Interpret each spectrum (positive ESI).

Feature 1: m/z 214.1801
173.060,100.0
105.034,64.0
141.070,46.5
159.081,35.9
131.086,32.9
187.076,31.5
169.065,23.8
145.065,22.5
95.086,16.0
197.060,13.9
Tentative composition C12H24NO2+. Some main peaks are unassigned, so the spectrum may be mixed. RT 542 s.

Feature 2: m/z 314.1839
314.184,100.0 = C16H25N3NaO2+ (precursor)
202.109,16.2
123.118,14.9 = C9H15+
145.051,14.7 = C7H8NNaO+•
84.081,6.1 = C5H10N+
81.071,5.8 = C6H9+
102.092,4.8 = C5H12NO+
88.993,4.6
137.001,3.9
99.045,3.8 = C5H7O2+
Ion C16H25N3NaO2+, likely [M+Na]+ of C16H25N3O2; structure open. Likely class: Organonitrogen compounds. Another ion of the same compound would help confirm this. RT 499 s.

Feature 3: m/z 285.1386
268.112,100.0 = C20H14N+
267.106,20.8
84.960,20.2
143.074,11.8 = C10H9N+•
142.066,11.3 = C10H8N+
283.124,9.4
66.096,6.4
269.118,5.7
177.898,5.7
118.074,5.6
Ion C20H17N2+, likely [M+H]+ of C20H16N2; structure open. RT 567 s.
Candidates for C20H16N2 [M+H]+, with the chance of each: 1-(2-aminonaphthalen-1-yl)naphthalen-2-amine, Nc1ccc2ccccc2c1-c1c(N)ccc2ccccc12: 35% | 1-(1-aminonaphthalen-2-yl)naphthalen-2-amine, Nc1ccc2ccccc2c1-c1ccc2ccccc2c1N: 4% | other: 61%

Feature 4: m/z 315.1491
130.065,100.0 = C9H8N+
283.123,93.2 = C20H15N2+
266.097,87.5 = C20H12N+
284.130,22.9
267.104,19.3
154.065,19.2 = C11H8N+
283.154,17.6
256.112,14.2 = C19H14N+
167.073,14.2 = C12H9N+•
162.092,13.0 = C10H12NO+
Ion C21H19N2O+, likely [M+H]+ of C21H18N2O; structure open. RT 517 s.

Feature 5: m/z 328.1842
174.037,100.0 = C10H8NS+
145.050,13.7
84.081,10.8 = C5H10N+
202.108,10.3
246.107,9.6 = C13H16N3S+
223.247,7.4
280.115,6.3
129.071,6.3 = C10H9+
97.006,6.1
123.118,6.0 = C9H15+
Ion C19H26N3S+, likely [M+H]+ of C19H25N3S; structure open. RT 519 s.

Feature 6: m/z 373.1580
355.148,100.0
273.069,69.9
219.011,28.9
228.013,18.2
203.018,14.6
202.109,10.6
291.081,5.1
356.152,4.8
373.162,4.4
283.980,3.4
Formula candidates: C14H26N2NaO8+, score 0.89. The first would be C14H26N2O8 as [M+Na]+. Under C14H26N2NaO8+: fragment formulas: 355.148 C14H24N2NaO7+, 291.081 C8H16N2NaO8+, 273.069 C8H14N2NaO7+, 228.013 C6H7NNaO7+, 219.011 C5H8NaO8+, 203.018 C5H8NaO7+, 202.109 C9H16NO4+. Mass differences fit H2O to 355.148. RT 557 s.

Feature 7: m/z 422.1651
422.165,100.0 = C30H20N3+ (precursor)
406.146,44.3 = C30H18N2+•
405.139,33.6 = C30H17N2+
420.149,10.5
254.097,8.1 = C19H12N+
407.150,6.4
306.117,3.2
406.117,1.3
202.109,1.3
393.140,1.2
Ion C30H20N3+, likely [M+H]+ of C30H19N3; structure open. RT 444 s.
Candidates for C30H19N3 [M+H]+, with the chance of each: Nn1c2cccc3c4cccc5c6ccccc6n(c6ccc(-c7ccccc7)c1c6c32)c45: 13% | 7-benzo[b]carbazol-5-ylphenanthrene-3,4-diimine, N=C1C=Cc2ccc3cc(-n4c5ccccc5c5cc6ccccc6cc54)ccc3c2C1=N: 10% | 7-benzo[c]carbazol-7-ylphenanthrene-3,4-diimine, N=C1C=Cc2ccc3cc(-n4c5ccccc5c5c6ccccc6ccc54)ccc3c2C1=N: 7% | 6-benzo[c]carbazol-7-ylphenanthrene-3,4-diimine, N=C1C=Cc2ccc3ccc(-n4c5ccccc5c5c6ccccc6ccc54)cc3c2C1=N: 6% | 6-benzo[b]carbazol-5-ylphenanthrene-3,4-diimine, N=C1C=Cc2ccc3ccc(-n4c5ccccc5c5cc6ccccc6cc54)cc3c2C1=N: 5% | other: 59%

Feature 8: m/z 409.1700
409.169,100.0 = C30H21N2+ (precursor)
267.104,52.9 = C20H13N+•
392.143,46.0 = C30H18N+
391.138,13.8
407.156,12.5
266.098,9.7 = C20H12N+
393.151,5.7
123.118,3.0
236.933,2.6
152.912,2.6
Tentative composition C30H21N2+. RT 445 s.
Candidates for C30H20N2 [M+H]+, with the chance of each: heptaphene-6,9-diamine, Nc1c2cc3ccccc3cc2cc2c1ccc1c(N)c3cc4ccccc4cc3cc12: 27% | other: 73%

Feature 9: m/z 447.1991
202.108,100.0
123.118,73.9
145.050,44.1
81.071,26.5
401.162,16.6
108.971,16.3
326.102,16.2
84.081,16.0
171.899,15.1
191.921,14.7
By mass alone: 145.050 C6H9O4+, 84.081 C5H10N+, 81.071 C6H9+. Possible markers: 84.081 (lysine or pipecolate immonium). RT 507 s.

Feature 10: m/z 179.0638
179.064,100.0 = C9H11N2S+ (precursor)
164.041,60.1 = C8H8N2S+•
136.023,43.5 = C7H6NS+
118.968,3.9
135.015,3.4
94.021,2.7
Tentative composition C9H11N2S+. The call may need more than this one scan. RT 476 s.
Candidates, with the chance of each: N,N-dimethyl-1,3-benzothiazol-2-amine, CN(C)c1nc2ccccc2s1 as [M+H]+: 13% | N,N-dimethyl-1,3-benzothiazol-1-ium-1-amine, CN(C)[s+]1cnc2ccccc21 as [M]+: 4% | other: 83%

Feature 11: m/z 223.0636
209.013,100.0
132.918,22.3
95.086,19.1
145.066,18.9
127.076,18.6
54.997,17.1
By mass alone: 127.076 C7H11O2+, 95.086 C7H11+. RT 145 s.

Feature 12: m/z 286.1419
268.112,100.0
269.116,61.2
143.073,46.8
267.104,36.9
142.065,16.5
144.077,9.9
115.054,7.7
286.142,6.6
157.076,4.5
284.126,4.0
Mass differences fit NH3 to 269.116. By mass alone: 115.054 C9H7+. RT 444 s.

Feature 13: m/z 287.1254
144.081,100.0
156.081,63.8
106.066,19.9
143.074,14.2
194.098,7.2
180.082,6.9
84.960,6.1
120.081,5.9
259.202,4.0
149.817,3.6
By mass alone: 156.081 C11H10N+, 144.081 C10H10N+, 120.081 C8H10N+. RT 545 s.

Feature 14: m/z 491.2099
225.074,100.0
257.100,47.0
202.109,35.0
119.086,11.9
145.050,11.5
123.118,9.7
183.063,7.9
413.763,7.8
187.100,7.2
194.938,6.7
By mass alone: 145.050 C6H9O4+, 119.086 C9H11+. RT 512 s.

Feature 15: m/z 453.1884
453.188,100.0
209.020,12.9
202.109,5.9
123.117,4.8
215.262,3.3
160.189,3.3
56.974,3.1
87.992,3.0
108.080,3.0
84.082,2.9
By mass alone: 123.117 C9H15+, 84.082 C5H10N+. Possible markers: 84.082 (lysine or pipecolate immonium). RT 535 s.

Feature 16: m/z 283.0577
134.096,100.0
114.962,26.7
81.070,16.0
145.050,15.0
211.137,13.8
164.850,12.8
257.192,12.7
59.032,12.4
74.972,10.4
By mass alone: 145.050 C6H9O4+, 134.096 C9H12N+, 81.070 C6H9+. RT 492 s.

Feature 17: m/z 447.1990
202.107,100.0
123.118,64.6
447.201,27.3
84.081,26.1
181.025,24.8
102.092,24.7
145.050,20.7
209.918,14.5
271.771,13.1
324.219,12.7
By mass alone: 145.050 C6H9O4+, 102.092 C5H12NO+, 84.081 C5H10N+. Possible markers: 84.081 (lysine or pipecolate immonium). RT 481 s.

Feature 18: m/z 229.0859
141.070,100.0 = C11H9+
169.065,85.6 = C12H9O+
105.034,70.5 = C7H5O+
186.068,68.2 = C12H10O2+•
197.060,60.3 = C13H9O2+
196.052,44.3 = C13H8O2+•
133.029,39.1 = C8H5O2+
171.081,34.8 = C12H11O+
168.057,32.5 = C12H8O+•
229.086,31.6 = C14H13O3+ (precursor)
Ion C14H13O3+, likely [M+H]+ of C14H12O3; structure open. RT 536 s.

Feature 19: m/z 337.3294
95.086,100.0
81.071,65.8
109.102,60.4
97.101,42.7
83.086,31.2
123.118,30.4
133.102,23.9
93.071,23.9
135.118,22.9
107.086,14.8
Tentatively the lipid FA 22:2 amide (C22H41NO, [M+H]+). The selected precursor is its M+1 isotope peak. RT 568 s.

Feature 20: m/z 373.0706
281.060,100.0
255.081,85.2 = C19H11O+
309.055,75.9
337.050,62.0
299.070,45.2 = C20H11O3+
283.076,29.2 = C20H11O2+
327.065,22.7 = C21H11O4+
253.065,18.9
338.055,11.6
282.064,8.9
Tentative composition C22H13O6+. RT 576 s.

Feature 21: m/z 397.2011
119.086,100.0 = C9H11+
189.091,49.8 = C12H13O2+
109.102,15.7 = C8H13+
95.086,14.6 = C7H11+
203.108,12.3 = C13H15O2+
123.118,8.5 = C9H15+
229.124,7.1 = C15H17O2+
81.070,6.4 = C6H9+
202.109,5.9
84.082,5.3
Tentative composition C24H29O5+. RT 587 s.

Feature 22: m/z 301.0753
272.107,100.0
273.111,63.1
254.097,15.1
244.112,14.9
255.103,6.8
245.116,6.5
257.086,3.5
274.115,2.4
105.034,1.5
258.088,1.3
Composition C18H15NaOP+; not identified further. Another ion of the same compound would help confirm this. Some main peaks are unassigned, so the spectrum may be mixed. RT 564 s.

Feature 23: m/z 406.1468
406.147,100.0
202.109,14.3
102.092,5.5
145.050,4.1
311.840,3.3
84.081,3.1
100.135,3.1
By mass alone: 145.050 C6H9O4+, 102.092 C5H12NO+, 84.081 C5H10N+. Possible markers: 84.081 (lysine or pipecolate immonium). RT 445 s.

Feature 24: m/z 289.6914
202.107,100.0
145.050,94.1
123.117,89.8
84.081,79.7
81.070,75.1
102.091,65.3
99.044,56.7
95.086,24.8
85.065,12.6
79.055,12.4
By mass alone: 85.065 C5H9O+, 84.081 C5H10N+, 81.070 C6H9+, 79.055 C6H7+. Possible markers: 84.081 (lysine or pipecolate immonium). RT 449 s.

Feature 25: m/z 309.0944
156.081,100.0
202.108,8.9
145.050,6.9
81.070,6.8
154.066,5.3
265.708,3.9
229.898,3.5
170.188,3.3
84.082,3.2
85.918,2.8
Formula candidates: C11H21N2O4S2+, score 0.11. By mass alone: 156.081 C11H10N+, 145.050 C6H9O4+, 81.070 C6H9+. RT 513 s.

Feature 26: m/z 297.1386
280.112,100.0 = C21H14N+
297.139,37.5 = C21H17N2+ (precursor)
118.042,27.9
281.121,12.7 = C21H15N+•
119.046,11.2
295.125,8.3
84.960,5.3
268.113,4.2 = C20H14N+
90.047,3.0
148.917,2.7
[M+H]+ of C21H16N2; best candidate, uncertain: renytoline, N=C(N)c1ccc(C=C2c3ccccc3-c3ccccc32)cc1. Likely class: Fluorenes. RT 521 s.
Candidates for C21H16N2 [M+H]+, with the chance of each: renytoline, N=C(N)c1ccc(C=C2c3ccccc3-c3ccccc32)cc1: 56% | 7,8-dihydrophenanthro[4,3-b]quinolin-11-amine, Nc1ccc2nc3c(cc2c1)CCc1ccc2ccccc2c1-3: 6% | 2-naphthalen-1-yl-2,3-dihydro-1H-perimidine, c1ccc2c(C3Nc4cccc5cccc(c45)N3)cccc2c1: 3% | other: 35%

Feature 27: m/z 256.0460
194.009,100.0 = C9H8NS2+
165.978,24.5 = C7H4NS2+
136.023,7.9 = C7H6NS+
195.014,2.4
167.994,2.3
199.025,2.3
198.006,1.5
63.949,1.4
184.105,1.3
59.040,1.2
Likely 2-[2-(1,3-benzothiazol-2-ylsulfanyl)ethoxy]ethanol, OCCOCCSc1nc2ccccc2s1 (C11H13NO2S2, [M+H]+). Likely class: Benzothiazoles. RT 550 s.
Candidates for C11H13NO2S2 [M+H]+, with the chance of each: 2-[2-(1,3-benzothiazol-2-ylsulfanyl)ethoxy]ethanol, OCCOCCSc1nc2ccccc2s1: 79% | other: 21%

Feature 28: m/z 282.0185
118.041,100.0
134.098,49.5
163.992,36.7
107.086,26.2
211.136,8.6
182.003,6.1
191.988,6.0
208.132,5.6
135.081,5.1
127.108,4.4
No confident match or formula. RT 524 s.

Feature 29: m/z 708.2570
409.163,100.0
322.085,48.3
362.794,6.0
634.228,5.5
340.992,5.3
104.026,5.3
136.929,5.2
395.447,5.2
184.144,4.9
Not annotated. RT 567 s.

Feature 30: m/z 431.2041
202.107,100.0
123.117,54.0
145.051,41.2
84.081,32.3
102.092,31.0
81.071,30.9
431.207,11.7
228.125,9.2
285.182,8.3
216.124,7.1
By mass alone: 123.117 C9H15+, 84.081 C5H10N+, 81.071 C6H9+. Possible markers: 84.081 (lysine or pipecolate immonium). RT 498 s.

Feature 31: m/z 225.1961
100.113,100.0 = C6H14N+
143.119,57.0
83.087,42.5 = C6H11+
225.199,34.6 = C13H25N2O+ (precursor)
101.117,3.0
105.035,2.5
210.127,1.3
[M+H]+ of C13H24N2O; best candidate, uncertain: Dicyclohexylurea, O=C(NC1CCCCC1)NC1CCCCC1. The call may need more than this one scan. RT 570 s.
Candidates for C13H24N2O [M+H]+, with the chance of each: Dicyclohexylurea, O=C(NC1CCCCC1)NC1CCCCC1: 57% | other: 43%

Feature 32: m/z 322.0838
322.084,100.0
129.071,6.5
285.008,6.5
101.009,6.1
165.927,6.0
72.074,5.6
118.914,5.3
Composition C20H13NNaO2+; not identified further. Another ion of the same compound would help confirm this. RT 565 s.

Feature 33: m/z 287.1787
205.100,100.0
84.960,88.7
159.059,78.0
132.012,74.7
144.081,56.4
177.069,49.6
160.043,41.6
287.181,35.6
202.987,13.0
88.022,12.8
No confident match or formula. RT 495 s.

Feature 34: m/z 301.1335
284.107,100.0 = C20H14NO+
267.081,28.9
266.097,22.9 = C20H12N+
256.112,20.1 = C19H14N+
283.102,9.2
285.113,8.9
267.106,7.5
283.124,5.7 = C20H15N2+
239.086,5.5 = C19H11+
258.093,2.4
Ion C20H17N2O+, likely [M+H]+ of C20H16N2O; structure open. RT 546 s.

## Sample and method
Instrument: Thermo Fusion
Sample: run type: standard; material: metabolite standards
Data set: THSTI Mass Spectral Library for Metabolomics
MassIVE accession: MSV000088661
